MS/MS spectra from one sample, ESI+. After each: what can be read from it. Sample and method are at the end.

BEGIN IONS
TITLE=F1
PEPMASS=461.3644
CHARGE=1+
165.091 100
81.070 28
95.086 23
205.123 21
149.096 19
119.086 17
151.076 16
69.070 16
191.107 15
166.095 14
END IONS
[M+H]+ of C29H48O4; a weak lead is 13'-carboxy-alpha-tocopherol, Cc1c(C)c2c(c(C)c1O)CCC(C)(CCCC(C)CCCC(C)CCCC(C)C(=O)O)O2 or something close to it. Class: Prenol lipids. (p = 0.51). Elutes at 5.5 min.
Possible structures for C29H48O4 [M+H]+ (probability): 13'-carboxy-alpha-tocopherol, Cc1c(C)c2c(c(C)c1O)CCC(C)(CCCC(C)CCCC(C)CCCC(C)C(=O)O)O2, p=0.38; Cc1c(C)c2c(c(C)c1O)CCC(C)(CCCC(C)CCCC(CCCC(C)C)C(=O)O)O2 (in silico), p=0.03; none of these, p=0.59
Assigned peaks: m/z 69.070 C5H9+; m/z 81.070 C6H9+; m/z 95.086 C7H11+; m/z 119.086 C9H11+; m/z 149.096 C10H13O+; m/z 151.076 C9H11O2+; m/z 165.091 C10H13O2+; m/z 191.107 C12H15O2+; m/z 205.123 C13H17O2+

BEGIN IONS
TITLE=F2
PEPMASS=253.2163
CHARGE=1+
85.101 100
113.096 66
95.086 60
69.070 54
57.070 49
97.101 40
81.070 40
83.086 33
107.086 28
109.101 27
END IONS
Tentatively 10-keto palmitic acid, CCCCCCC(=O)CCCCCCCCC(=O)O (C16H30O3, [M+H-H2O]+). Class: Fatty Acyls. (p = 0.57). Elutes at 5.5 min.
Possible structures for C16H30O3 [M+H-H2O]+ (probability): 10-keto palmitic acid, CCCCCCC(=O)CCCCCCCCC(=O)O, p=0.57; none of these, p=0.43
Assigned peaks: m/z 57.070 C4H9+; m/z 69.070 C5H9+; m/z 81.070 C6H9+; m/z 83.086 C6H11+; m/z 85.101 C6H13+; m/z 95.086 C7H11+; m/z 97.101 C7H13+; m/z 107.086 C8H11+; m/z 109.101 C8H13+; m/z 113.096 C7H13O+

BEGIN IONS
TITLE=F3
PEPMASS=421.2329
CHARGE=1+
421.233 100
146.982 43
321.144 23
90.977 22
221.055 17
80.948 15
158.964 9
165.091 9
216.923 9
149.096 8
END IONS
Tentatively Tri(butoxyethyl)phosphate, CCCCOCCOP(=O)(OCCOCCCC)OCCOCCCC (C18H39O7P, [M+Na]+). Elutes at 5.6 min.

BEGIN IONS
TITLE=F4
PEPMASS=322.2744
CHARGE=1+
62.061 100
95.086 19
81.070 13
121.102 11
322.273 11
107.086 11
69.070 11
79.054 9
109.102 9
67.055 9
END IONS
Tentatively the lipid NAE 18:3 (C20H35NO2, [M+H]+). (p = 0.94). Elutes at 5.6 min.
Assigned peaks: m/z 62.061 C2H8NO+; m/z 67.055 C5H7+; m/z 69.070 C5H9+; m/z 79.054 C6H7+; m/z 81.070 C6H9+; m/z 95.086 C7H11+; m/z 107.086 C8H11+; m/z 109.102 C8H13+; m/z 121.102 C9H13+; m/z 322.273 C20H36NO2+ precursor

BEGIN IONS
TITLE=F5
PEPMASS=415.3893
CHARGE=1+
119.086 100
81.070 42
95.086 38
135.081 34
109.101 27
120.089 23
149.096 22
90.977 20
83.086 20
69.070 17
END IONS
Candidate ion formulas, none certain: C24H51N2O3+ 0.58. Assuming C24H51N2O3+: assigned ions: 149.096 C10H13O+, 135.081 C9H11O+, 119.086 C9H11+, 109.101 C8H13+, 95.086 C7H11+, 83.086 C6H11+, 81.070 C6H9+, 69.070 C5H9+. Elutes at 5.7 min.

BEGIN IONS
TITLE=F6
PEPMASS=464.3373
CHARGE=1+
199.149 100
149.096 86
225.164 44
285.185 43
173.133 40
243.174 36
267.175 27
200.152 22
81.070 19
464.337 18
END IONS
[M+NH4]+ of C27H42O5; a weak lead is CCC(CC)(CC)C(=O)OC1CC(C)C=C2C=CC(C)C(CCC3CC(O)CC(=O)O3)C21 or something close to it. Class: Lactones. (p = 0.52). Elutes at 5.7 min.
Possible structures for C27H42O5 [M+NH4]+ (probability): CCC(CC)(CC)C(=O)OC1CC(C)C=C2C=CC(C)C(CCC3CC(O)CC(=O)O3)C21, p=0.10; CCCC(CCC)C(=O)OC1CC(C)C=C2C=CC(C)C(CCC3CC(O)CC(=O)O3)C21, p=0.04; none of these, p=0.86
Assigned peaks: m/z 81.070 C6H9+; m/z 149.096 C10H13O+; m/z 173.133 C13H17+; m/z 199.149 C15H19+; m/z 225.164 C17H21+; m/z 243.174 C17H23O+; m/z 464.337 C27H46NO5+ precursor

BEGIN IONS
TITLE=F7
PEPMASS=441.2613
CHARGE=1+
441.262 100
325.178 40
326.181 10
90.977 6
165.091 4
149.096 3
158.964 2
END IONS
Tentatively Simvastatin, CCC(C)(C)C(=O)OC1CC(C)C=C2C=CC(C)C(CCC3CC(O)CC(=O)O3)C21 (C25H38O5, [M+Na]+). Class: Lactones. (p = 0.58). Elutes at 5.7 min.
Possible structures for C25H38O5 [M+Na]+ (probability): Simvastatin, CCC(C)(C)C(=O)OC1CC(C)C=C2C=CC(C)C(CCC3CC(O)CC(=O)O3)C21, p=0.58; CCC(CC)C(=O)OC1CC(C)C=C2C=CC(C)C(CCC3CC(O)CC(=O)O3)C21, p=0.12; CCC(C)(C)C(=O)OC1CC(C)C=C2C=CCC(C)(CCC3CC(O)CC(=O)O3)C21, p=0.05; none of these, p=0.25
Assigned peaks: m/z 149.096 C10H13O+; m/z 165.091 C10H13O2+; m/z 325.178 C19H26NaO3+; m/z 441.262 C25H38NaO5+ precursor

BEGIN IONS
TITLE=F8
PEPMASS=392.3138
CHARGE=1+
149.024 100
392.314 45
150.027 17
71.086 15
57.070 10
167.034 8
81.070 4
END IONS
The ion is C22H43NNaO3+. Another ion of the same compound would help confirm this. Elutes at 5.7 min.

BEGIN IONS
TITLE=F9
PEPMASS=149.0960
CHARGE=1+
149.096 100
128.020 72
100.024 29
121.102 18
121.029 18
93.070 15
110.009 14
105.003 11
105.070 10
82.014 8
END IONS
Best ion formula, uncertain: C10H13O+. Elutes at 5.7 min.

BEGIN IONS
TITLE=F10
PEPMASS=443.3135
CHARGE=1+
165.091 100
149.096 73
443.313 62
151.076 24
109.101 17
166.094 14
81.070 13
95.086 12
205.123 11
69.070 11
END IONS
Low-mass fragments fit 165.091 C10H13O2+, 151.076 C9H11O2+, 149.096 C10H13O+, 109.101 C8H13+, 95.086 C7H11+, 81.070 C6H9+, 69.070 C5H9+. Candidate ion formulas, none certain: C26H44NaO4+ 0.29. Elutes at 5.8 min.

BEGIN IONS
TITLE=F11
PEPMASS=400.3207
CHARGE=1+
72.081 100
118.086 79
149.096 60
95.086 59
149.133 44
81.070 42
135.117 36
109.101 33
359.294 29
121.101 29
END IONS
Best ion formula, uncertain: C26H42NO2+. (p = 0.59). Elutes at 5.8 min.
Assigned peaks: m/z 72.081 C4H10N+; m/z 81.070 C6H9+; m/z 95.086 C7H11+; m/z 109.101 C8H13+; m/z 118.086 C5H12NO2+; m/z 121.101 C9H13+; m/z 135.117 C10H15+; m/z 149.096 C10H13O+; m/z 149.133 C11H17+; m/z 359.294 C24H39O2+

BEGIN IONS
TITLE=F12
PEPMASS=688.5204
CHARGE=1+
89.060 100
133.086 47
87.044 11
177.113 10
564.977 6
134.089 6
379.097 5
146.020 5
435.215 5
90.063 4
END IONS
C34H74NO12+; most likely C34H70O12 as [M+NH4]+. No structure assigned. Class: Organooxygen compounds. (p = 0.85). Elutes at 5.8 min.
Possible structures for C34H70O12 [M+NH4]+ (probability): CCCCCCCCCCCCOCCOCCOCCOCCOCCOCCOCCOCCOCCOCCOCCO, p=0.36; CCCCCCCCCCC(C)OCCOCCOCCOCCOCCOCCOCCOCCOCCOCCOCCO (in silico), p=0.04; none of these, p=0.60
Assigned peaks: m/z 87.044 C4H7O2+; m/z 89.060 C4H9O2+; m/z 133.086 C6H13O3+; m/z 177.113 C8H17O4+

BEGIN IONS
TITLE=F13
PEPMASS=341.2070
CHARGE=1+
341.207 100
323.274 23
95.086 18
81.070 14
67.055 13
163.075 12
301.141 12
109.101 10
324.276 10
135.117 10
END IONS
Low-mass fragments fit 135.117 C10H15+, 109.101 C8H13+, 95.086 C7H11+, 81.070 C6H9+, 67.055 C5H7+. Elutes at 5.9 min.

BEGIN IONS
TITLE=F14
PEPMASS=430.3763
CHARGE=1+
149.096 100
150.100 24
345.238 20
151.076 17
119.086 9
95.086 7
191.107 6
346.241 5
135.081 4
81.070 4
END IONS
Best ion formula, uncertain: C29H49O2+. What was isolated is the M+1 isotope of that ion. (p = 0.55). Elutes at 5.9 min.

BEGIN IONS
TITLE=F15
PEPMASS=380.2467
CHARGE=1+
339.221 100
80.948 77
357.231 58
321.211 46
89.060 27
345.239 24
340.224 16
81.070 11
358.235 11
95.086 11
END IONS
Low-mass fragments fit 95.086 C7H11+, 89.060 C4H9O2+, 81.070 C6H9+. Possible markers: 89.060 (polyethylene glycol unit). Elutes at 5.9 min.

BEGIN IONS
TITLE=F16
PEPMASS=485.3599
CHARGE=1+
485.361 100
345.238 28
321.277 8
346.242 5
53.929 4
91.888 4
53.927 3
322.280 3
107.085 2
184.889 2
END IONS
The ion is C29H50NaO4+. Another ion of the same compound would help confirm this. Elutes at 6.0 min.

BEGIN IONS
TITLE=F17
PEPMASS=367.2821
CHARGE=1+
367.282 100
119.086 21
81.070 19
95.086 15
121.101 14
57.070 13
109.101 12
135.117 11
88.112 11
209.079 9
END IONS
Low-mass fragments fit 135.117 C10H15+, 121.101 C9H13+, 119.086 C9H11+, 109.101 C8H13+, 95.086 C7H11+, 88.112 C5H14N+, 81.070 C6H9+, 57.070 C4H9+. Elutes at 6.0 min.

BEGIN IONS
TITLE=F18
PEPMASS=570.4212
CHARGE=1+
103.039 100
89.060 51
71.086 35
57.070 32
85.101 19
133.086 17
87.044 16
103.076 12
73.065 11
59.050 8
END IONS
[M+NH4]+ of C28H56O10; a weak lead is CCCCCCCCCCCCOCCOCCOCCOCCOCCOCCOCCOCC(=O)O or something close to it. Class: Carboxylic acids and derivatives. (p = 0.54). Elutes at 6.0 min.
Possible structures for C28H56O10 [M+NH4]+ (probability): CCCCCCCCCCCCOCCOCCOCCOCCOCCOCCOCCOCC(=O)O, p=0.54; none of these, p=0.46
Assigned peaks: m/z 57.070 C4H9+; m/z 59.050 C3H7O+; m/z 71.086 C5H11+; m/z 73.065 C4H9O+; m/z 85.101 C6H13+; m/z 87.044 C4H7O2+; m/z 89.060 C4H9O2+; m/z 103.039 C4H7O3+; m/z 103.076 C5H11O2+; m/z 133.086 C6H13O3+

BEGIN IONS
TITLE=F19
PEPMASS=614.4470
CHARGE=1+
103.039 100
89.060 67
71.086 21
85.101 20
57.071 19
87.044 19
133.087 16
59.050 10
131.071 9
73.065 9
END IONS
[M+NH4]+ of C30H60O11; probably CCCCCCCCCCCCOCCOCCOCCOCCOCCOCCOCCOCCOCC(=O)O or a near isomer. Class: Carboxylic acids and derivatives. (p = 0.72). Elutes at 6.0 min.
Possible structures for C30H60O11 [M+NH4]+ (probability): CCCCCCCCCCCCOCCOCCOCCOCCOCCOCCOCCOCCOCC(=O)O, p=0.72; none of these, p=0.28
Assigned peaks: m/z 57.071 C4H9+; m/z 59.050 C3H7O+; m/z 71.086 C5H11+; m/z 73.065 C4H9O+; m/z 85.101 C6H13+; m/z 87.044 C4H7O2+; m/z 89.060 C4H9O2+; m/z 103.039 C4H7O3+; m/z 131.071 C6H11O3+; m/z 133.087 C6H13O3+

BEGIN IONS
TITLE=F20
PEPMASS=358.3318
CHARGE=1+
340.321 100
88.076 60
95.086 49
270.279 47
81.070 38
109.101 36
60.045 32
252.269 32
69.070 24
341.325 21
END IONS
C21H44NO3+; most likely C21H43NO3 as [M+H]+. No structure assigned. (p = 0.94). Elutes at 6.0 min.
Assigned peaks: m/z 60.045 C2H6NO+; m/z 69.070 C5H9+; m/z 81.070 C6H9+; m/z 88.076 C4H10NO+; m/z 95.086 C7H11+; m/z 109.101 C8H13+; m/z 252.269 C17H34N+; m/z 270.279 C17H36NO+; m/z 340.321 C21H42NO2+

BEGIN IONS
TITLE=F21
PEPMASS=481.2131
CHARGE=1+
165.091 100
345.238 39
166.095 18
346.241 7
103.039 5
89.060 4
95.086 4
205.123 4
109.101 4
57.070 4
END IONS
Low-mass fragments fit 165.091 C10H13O2+, 103.039 C4H7O3+. Elutes at 6.0 min.

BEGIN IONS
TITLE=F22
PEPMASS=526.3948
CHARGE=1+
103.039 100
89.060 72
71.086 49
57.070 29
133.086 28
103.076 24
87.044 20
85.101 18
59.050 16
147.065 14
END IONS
[M+NH4]+ of C26H52O9; a weak lead is CCCCCCCCCCCCOCCOCCOCCOCCOCCOCCOCC(=O)O or something close to it. Class: Carboxylic acids and derivatives. (p = 0.60). Elutes at 6.0 min.
Possible structures for C26H52O9 [M+NH4]+ (probability): CCCCCCCCCCCCOCCOCCOCCOCCOCCOCCOCC(=O)O, p=0.60; CCCCCCCCOCCOCCOCCOCCOCCOCCOCC(=O)OC(C)(C)C, p=0.05; none of these, p=0.35
Assigned peaks: m/z 57.070 C4H9+; m/z 59.050 C3H7O+; m/z 71.086 C5H11+; m/z 85.101 C6H13+; m/z 87.044 C4H7O2+; m/z 89.060 C4H9O2+; m/z 103.039 C4H7O3+; m/z 103.076 C5H11O2+; m/z 133.086 C6H13O3+; m/z 147.065 C6H11O4+

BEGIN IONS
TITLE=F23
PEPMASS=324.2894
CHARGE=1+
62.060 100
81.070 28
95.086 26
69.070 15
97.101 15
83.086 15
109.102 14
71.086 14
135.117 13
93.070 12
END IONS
Tentatively the lipid NAE 18:2 (C20H37NO2, [M+H]+). (p = 0.68). Elutes at 6.1 min.
Assigned peaks: m/z 62.060 C2H8NO+; m/z 69.070 C5H9+; m/z 71.086 C5H11+; m/z 81.070 C6H9+; m/z 83.086 C6H11+; m/z 93.070 C7H9+; m/z 95.086 C7H11+; m/z 97.101 C7H13+; m/z 109.102 C8H13+; m/z 135.117 C10H15+

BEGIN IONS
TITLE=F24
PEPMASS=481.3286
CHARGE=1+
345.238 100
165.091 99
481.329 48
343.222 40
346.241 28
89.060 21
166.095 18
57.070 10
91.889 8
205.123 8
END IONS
Best ion formula, uncertain: C29H46NaO4+. Elutes at 6.1 min.

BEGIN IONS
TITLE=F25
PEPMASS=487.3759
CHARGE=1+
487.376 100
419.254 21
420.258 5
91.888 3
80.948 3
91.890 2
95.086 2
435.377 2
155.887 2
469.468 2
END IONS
Low-mass fragments fit 95.086 C7H11+. Elutes at 6.2 min.

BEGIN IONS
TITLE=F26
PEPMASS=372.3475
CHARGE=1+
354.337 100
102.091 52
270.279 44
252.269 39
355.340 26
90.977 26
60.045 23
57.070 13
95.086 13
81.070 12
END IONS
Probably Cer 22:0;O2, C22H45NO3, as [M+H]+. (p = 0.71). Elutes at 6.2 min.
Assigned peaks: m/z 57.070 C4H9+; m/z 60.045 C2H6NO+; m/z 81.070 C6H9+; m/z 95.086 C7H11+; m/z 102.091 C5H12NO+; m/z 252.269 C17H34N+; m/z 270.279 C17H36NO+; m/z 354.337 C22H44NO2+

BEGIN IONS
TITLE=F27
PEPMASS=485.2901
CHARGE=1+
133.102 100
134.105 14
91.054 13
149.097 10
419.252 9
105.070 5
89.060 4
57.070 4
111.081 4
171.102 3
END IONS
Likely CCCc1ccc(C2OC(C(O)CO)C3OC(c4ccc(CCC)cc4)OC(CCC)C3O2)cc1 (C29H40O6, [M+H]+). Class: Benzene and substituted derivatives. (p = 0.72). Elutes at 6.3 min.
Possible structures for C29H40O6 [M+H]+ (probability): CCCc1ccc(C2OC(C(O)CO)C3OC(c4ccc(CCC)cc4)OC(CCC)C3O2)cc1, p=0.72; none of these, p=0.28
Assigned peaks: m/z 57.070 C4H9+; m/z 91.054 C7H7+ benzyl/tropylium; m/z 105.070 C8H9+; m/z 133.102 C10H13+; m/z 149.097 C10H13O+

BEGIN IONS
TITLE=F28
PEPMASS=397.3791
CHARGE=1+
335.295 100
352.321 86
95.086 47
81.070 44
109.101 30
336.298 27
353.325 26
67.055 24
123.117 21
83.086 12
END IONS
Best ion formula, uncertain: C24H49N2O2+. Another ion of the same compound would help confirm this. (p = 0.78). Elutes at 6.4 min.
Assigned peaks: m/z 67.055 C5H7+; m/z 81.070 C6H9+; m/z 83.086 C6H11+; m/z 95.086 C7H11+; m/z 109.101 C8H13+; m/z 123.117 C9H15+; m/z 352.321 C22H42NO2+

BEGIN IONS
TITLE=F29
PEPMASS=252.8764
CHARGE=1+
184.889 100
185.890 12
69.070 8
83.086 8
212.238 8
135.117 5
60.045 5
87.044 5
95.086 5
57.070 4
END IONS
Unassigned. Elutes at 6.5 min.

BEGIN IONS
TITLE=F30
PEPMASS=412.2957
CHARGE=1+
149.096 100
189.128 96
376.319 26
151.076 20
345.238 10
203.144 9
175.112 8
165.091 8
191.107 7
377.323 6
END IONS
Losses from the precursor: HCl to 376.319. Low-mass fragments fit 151.076 C9H11O2+, 149.096 C10H13O+. Candidate ion formulas, none certain: C25H38N3O2+ 0.17. Elutes at 6.5 min.

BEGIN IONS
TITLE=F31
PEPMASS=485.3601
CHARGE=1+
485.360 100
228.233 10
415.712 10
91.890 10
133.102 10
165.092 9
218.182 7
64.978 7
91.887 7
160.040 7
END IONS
Best ion formula, uncertain: C29H50NaO4+. Another ion of the same compound would help confirm this. Elutes at 6.5 min.

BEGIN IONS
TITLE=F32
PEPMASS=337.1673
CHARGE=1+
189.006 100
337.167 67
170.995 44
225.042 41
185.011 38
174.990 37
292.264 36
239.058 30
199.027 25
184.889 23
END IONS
Reads as metal adduct ion. This scan alone may not settle the call. (p = 0.86). Elutes at 6.7 min.

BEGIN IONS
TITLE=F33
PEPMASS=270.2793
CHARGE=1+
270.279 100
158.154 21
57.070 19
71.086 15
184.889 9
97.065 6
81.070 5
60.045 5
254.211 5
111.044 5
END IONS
C17H36NO+; most likely C17H35NO as [M+H]+. No structure assigned. (p = 0.76). Elutes at 6.7 min.
Assigned peaks: m/z 57.070 C4H9+; m/z 60.045 C2H6NO+; m/z 71.086 C5H11+; m/z 81.070 C6H9+; m/z 97.065 C6H9O+; m/z 158.154 C9H20NO+; m/z 270.279 C17H36NO+ precursor

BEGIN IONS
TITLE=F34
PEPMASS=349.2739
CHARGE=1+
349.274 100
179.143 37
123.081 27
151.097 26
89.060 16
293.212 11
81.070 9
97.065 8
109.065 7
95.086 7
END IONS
C22H37O3+; most likely C22H36O3 as [M+H]+. No structure assigned. (p = 0.81). Elutes at 6.7 min.
Possible structures for C22H36O3 [M+H]+ (probability): 12,15-Epoxy-13,14-dimethyleicosa-10,12,14-trienoic acid, CCCCCc1oc(C=CCCCCCCCCC(=O)O)c(C)c1C, p=0.29; none of these, p=0.71
Assigned peaks: m/z 81.070 C6H9+; m/z 95.086 C7H11+; m/z 97.065 C6H9O+; m/z 109.065 C7H9O+; m/z 123.081 C8H11O+; m/z 179.143 C12H19O+; m/z 293.212 C18H29O3+; m/z 349.274 C22H37O3+ precursor

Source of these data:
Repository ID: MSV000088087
